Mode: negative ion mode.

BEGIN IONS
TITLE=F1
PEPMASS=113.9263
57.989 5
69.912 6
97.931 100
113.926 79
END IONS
Likely inorganic or metal-containing ion. This scan alone may not settle the call. Retention time: 7.5 min. Collision energy 57.

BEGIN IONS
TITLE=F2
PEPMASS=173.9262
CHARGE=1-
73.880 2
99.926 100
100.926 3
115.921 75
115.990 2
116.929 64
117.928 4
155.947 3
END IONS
Likely metal adduct ion. Retention time: 7.5 min. Collision energy 57.

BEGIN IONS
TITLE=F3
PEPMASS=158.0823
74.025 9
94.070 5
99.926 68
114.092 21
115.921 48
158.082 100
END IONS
Tentative composition C7H12NO3-. Retention time: 7.5 min. Collision energy 57.

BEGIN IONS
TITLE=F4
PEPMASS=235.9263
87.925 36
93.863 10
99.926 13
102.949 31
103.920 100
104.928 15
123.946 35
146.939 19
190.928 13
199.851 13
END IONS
Likely inorganic or metal-containing ion. Retention time: 7.5 min. Collision energy 57.

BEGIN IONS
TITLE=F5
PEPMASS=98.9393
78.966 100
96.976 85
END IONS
Likely inorganic or metal-containing ion. This scan alone may not settle the call. Retention time: 7.5 min. Collision energy 57.

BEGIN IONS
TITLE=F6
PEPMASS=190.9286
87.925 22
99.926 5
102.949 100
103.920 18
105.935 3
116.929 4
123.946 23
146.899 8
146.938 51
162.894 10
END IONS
Likely inorganic or metal-containing ion. Retention time: 7.5 min. Collision energy 57.

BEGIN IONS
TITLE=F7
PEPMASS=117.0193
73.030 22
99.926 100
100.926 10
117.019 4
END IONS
Composition C4H5O4-; not identified further. The spectrum may be mixed. Retention time: 7.5 min. Collision energy 57.

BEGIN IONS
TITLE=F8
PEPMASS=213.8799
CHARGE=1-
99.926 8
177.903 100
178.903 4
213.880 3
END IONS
Likely inorganic or metal-containing ion. Retention time: 7.5 min. Collision energy 57.

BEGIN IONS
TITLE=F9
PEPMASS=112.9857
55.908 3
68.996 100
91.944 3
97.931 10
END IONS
[M-H]- of C2HF3O2; best candidate, uncertain: Trifluoroacetic acid, O=C(O)C(F)(F)F. Likely class: Carboxylic acids and derivatives. Retention time: 7.5 min. Collision energy 57.
Assigned peaks: 68.996 CF3- loss of CO2
Ranked candidates for C2HF3O2 [M-H]-: 0.67 Trifluoroacetic acid, O=C(O)C(F)(F)F; 0.07 2,2-difluoro-2-hydroxyacetyl fluoride, O=C(F)C(O)(F)F; 0.05 3,3,4-trifluorodioxetane, FC1OOC1(F)F; 0.21 something else

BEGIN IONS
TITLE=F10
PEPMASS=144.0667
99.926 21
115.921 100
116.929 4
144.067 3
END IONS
Tentative composition C6H10NO3-. Possibly formed in the source. Some main peaks are unassigned, so the spectrum may be mixed. Retention time: 7.5 min. Collision energy 57.

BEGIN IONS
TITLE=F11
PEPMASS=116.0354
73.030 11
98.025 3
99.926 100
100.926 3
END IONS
Composition C4H6NO3-; not identified further. Some main peaks are unassigned, so the spectrum may be mixed. The spectrum may be mixed. Retention time: 7.6 min. Collision energy 57.

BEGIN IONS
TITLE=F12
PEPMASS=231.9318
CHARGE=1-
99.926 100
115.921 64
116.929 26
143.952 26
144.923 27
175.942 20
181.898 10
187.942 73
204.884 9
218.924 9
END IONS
Likely inorganic or metal-containing ion. Retention time: 7.6 min. Collision energy 57.

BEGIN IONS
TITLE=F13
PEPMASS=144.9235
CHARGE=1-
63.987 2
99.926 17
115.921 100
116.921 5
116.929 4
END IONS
Likely inorganic or metal-containing ion. Retention time: 7.6 min. Collision energy 57.

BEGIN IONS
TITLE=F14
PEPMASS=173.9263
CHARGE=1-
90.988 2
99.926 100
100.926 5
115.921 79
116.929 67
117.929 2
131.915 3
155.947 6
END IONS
Likely metal adduct ion. Retention time: 7.6 min. Collision energy 57.

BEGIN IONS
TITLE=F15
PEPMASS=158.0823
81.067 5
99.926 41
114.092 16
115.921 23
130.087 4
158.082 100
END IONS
Tentative composition C7H12NO3-. Retention time: 7.6 min. Collision energy 57.

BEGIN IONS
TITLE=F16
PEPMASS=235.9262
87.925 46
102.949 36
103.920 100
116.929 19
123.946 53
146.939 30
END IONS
Likely inorganic or metal-containing ion. Retention time: 7.6 min. Collision energy 57.

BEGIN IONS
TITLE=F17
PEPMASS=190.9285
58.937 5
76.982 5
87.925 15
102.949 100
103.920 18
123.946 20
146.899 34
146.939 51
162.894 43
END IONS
Likely inorganic or metal-containing ion. Retention time: 7.6 min. Collision energy 57.

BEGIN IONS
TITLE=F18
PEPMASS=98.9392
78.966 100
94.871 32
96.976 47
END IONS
Likely inorganic or metal-containing ion. This scan alone may not settle the call. Retention time: 7.6 min. Collision energy 57.

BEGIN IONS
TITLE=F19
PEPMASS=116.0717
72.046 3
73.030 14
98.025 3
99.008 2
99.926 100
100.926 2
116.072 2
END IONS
Tentative composition C5H10NO2-. Possibly formed in the source. Some main peaks are unassigned, so the spectrum may be mixed. The spectrum may be mixed. Retention time: 7.6 min. Collision energy 57.

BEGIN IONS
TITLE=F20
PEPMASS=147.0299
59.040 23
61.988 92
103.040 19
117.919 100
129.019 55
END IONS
Composition C5H7O5-; not identified further. This scan alone may not settle the call. Some main peaks are unassigned, so the spectrum may be mixed. The spectrum may be mixed. Retention time: 7.6 min. Collision energy 57.

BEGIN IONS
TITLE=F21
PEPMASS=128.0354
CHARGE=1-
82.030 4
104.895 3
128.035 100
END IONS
Composition C5H6NO3-; not identified further. This scan alone may not settle the call. Retention time: 7.6 min. Collision energy 57.
Assigned peaks: 128.035 C5H6NO3- precursor; 82.030 C4H4NO- loss of CH2O2

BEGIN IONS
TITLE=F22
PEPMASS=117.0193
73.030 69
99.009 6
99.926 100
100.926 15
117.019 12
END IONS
Likely Succinic acid, O=C(O)CCC(=O)O (C4H6O4, [M-H]-). The spectrum may be mixed. Retention time: 7.6 min. Collision energy 57.

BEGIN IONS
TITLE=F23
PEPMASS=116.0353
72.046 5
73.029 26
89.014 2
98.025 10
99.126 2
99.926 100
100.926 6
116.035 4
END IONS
Composition C4H6NO3-; not identified further. The spectrum may be mixed. Retention time: 7.6 min. Collision energy 57.

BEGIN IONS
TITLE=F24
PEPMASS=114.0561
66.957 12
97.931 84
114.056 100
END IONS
Tentative composition C5H8NO2-. This ion alone may not settle the call. The spectrum may be mixed. Retention time: 7.6 min. Collision energy 57.

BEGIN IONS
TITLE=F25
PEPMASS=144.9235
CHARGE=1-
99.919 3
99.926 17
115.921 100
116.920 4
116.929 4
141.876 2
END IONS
Likely inorganic or metal-containing ion. Retention time: 7.6 min. Collision energy 57.

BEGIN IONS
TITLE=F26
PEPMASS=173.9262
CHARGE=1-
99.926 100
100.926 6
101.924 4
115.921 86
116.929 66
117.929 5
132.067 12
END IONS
Likely metal adduct ion. Retention time: 7.7 min. Collision energy 57.

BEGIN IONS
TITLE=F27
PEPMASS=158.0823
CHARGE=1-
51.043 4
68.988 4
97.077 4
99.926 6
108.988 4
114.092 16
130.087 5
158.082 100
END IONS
Likely formula C7H13NO3 ([M-H]-, ion C7H12NO3-). Retention time: 7.7 min. Collision energy 57.

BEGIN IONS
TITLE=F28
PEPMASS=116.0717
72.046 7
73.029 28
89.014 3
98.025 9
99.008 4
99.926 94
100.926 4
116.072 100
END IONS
Likely formula C5H11NO2 ([M-H]-, ion C5H10NO2-). The spectrum may be mixed. Retention time: 7.7 min. Collision energy 57.

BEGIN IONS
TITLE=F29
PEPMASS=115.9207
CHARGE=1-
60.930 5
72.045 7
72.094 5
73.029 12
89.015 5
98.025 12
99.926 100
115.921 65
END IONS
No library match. No formula scored well. Retention time: 7.7 min. Collision energy 57.

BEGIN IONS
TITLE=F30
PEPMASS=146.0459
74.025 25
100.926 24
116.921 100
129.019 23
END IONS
Likely formula C5H9NO4 ([M-H]-, ion C5H8NO4-). Some main peaks are unassigned, so the spectrum may be mixed. The spectrum may be mixed. Retention time: 7.7 min. Collision energy 57.

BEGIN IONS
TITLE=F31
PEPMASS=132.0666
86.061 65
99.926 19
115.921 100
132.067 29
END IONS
Composition C5H10NO3-; not identified further. Some main peaks are unassigned, so the spectrum may be mixed. Retention time: 7.7 min. Collision energy 57.

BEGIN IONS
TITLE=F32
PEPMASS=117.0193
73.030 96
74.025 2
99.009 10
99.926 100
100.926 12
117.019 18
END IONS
Likely Succinic acid, O=C(O)CCC(=O)O (C4H6O4, [M-H]-). The spectrum may be mixed. Retention time: 7.7 min. Collision energy 57.

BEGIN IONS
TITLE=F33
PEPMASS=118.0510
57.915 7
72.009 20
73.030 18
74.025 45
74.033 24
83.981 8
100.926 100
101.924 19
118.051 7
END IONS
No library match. No formula scored well. The spectrum may be mixed. Retention time: 7.7 min. Collision energy 57.

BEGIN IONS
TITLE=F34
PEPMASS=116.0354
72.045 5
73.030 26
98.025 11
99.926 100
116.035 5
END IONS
Composition C4H6NO3-; not identified further. The spectrum may be mixed. Retention time: 7.7 min. Collision energy 57.

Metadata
Species named by the depositors: Eggerthella lenta
Instrument: Thermo Q Exactive HF hybrid Orbitrap
Run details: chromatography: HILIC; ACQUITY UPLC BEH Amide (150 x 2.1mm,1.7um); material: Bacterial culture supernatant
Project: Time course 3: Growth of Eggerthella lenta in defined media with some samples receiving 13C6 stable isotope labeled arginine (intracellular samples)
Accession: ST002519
